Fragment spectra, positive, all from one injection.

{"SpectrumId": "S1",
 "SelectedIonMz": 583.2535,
 "peaks": [[184.0718, 53, "C7H10N3O3+"], [253.1330, 37], [279.1128, 45, "C17H15N2O2+"], [285.1234, 122, "C16H17N2O3+"], [286.1313, 48, "C19H16N3+"], [287.1466, 46], [297.1243, 61], [299.1379, 1000, "C17H19N2O3+"], [300.1438, 188], [339.1815, 122], [450.2068, 43, "C30H28NO3+"], [488.1925, 36], [505.2126, 55, "C32H29N2O4+"], [510.2386, 44, "C31H32N3O4+"], [558.0217, 68], [567.2248, 49, "C32H31N4O6+"], [568.2366, 62], [583.2513, 191, "C33H35N4O6+ precursor"]]}
Interpretation: Ion formula probably C33H35N4O6+. Estimated probability 0.77. Retention 347 s.

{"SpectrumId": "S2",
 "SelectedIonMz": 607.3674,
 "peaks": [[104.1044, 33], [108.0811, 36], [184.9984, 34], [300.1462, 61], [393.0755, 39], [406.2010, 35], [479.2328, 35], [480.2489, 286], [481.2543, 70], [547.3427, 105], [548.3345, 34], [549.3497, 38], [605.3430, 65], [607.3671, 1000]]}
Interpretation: Neutral losses: C2H4O2 to 547.3427. By mass alone: 108.0811 C7H10N+. Formula: undetermined. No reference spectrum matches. Retention 301 s.

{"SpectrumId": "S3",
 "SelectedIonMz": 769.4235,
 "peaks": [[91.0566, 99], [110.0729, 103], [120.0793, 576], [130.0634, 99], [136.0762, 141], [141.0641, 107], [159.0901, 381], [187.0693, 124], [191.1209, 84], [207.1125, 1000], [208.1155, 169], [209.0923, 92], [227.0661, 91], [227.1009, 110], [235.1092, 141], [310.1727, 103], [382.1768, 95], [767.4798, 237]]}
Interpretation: By mass alone: 136.0762 C8H10NO+. Formula: undetermined. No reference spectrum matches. Retention 310 s.

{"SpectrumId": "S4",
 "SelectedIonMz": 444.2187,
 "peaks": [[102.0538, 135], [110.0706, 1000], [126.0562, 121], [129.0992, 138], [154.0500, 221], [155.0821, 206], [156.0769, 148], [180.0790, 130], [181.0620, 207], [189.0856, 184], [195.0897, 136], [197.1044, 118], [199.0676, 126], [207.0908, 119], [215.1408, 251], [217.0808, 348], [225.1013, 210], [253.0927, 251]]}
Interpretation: By mass alone: 154.0500 C7H8NO3+, 102.0538 C4H8NO2+. Formula: undetermined. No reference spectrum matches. Retention 190 s.

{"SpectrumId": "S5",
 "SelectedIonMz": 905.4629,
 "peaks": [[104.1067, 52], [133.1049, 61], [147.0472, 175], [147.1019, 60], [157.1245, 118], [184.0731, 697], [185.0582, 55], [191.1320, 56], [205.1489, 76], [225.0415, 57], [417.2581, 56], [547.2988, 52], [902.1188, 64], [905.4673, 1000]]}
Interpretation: By mass alone: 147.1019 C7H15O3+, 104.1067 C5H14NO+. Formula: undetermined. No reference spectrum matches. Retention 483 s.

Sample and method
Source: Homo sapiens
Acquired on: maXis
Study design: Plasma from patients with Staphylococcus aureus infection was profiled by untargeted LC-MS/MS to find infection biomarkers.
Material: plasma
Project: S aureus infection biomarkers
Accession: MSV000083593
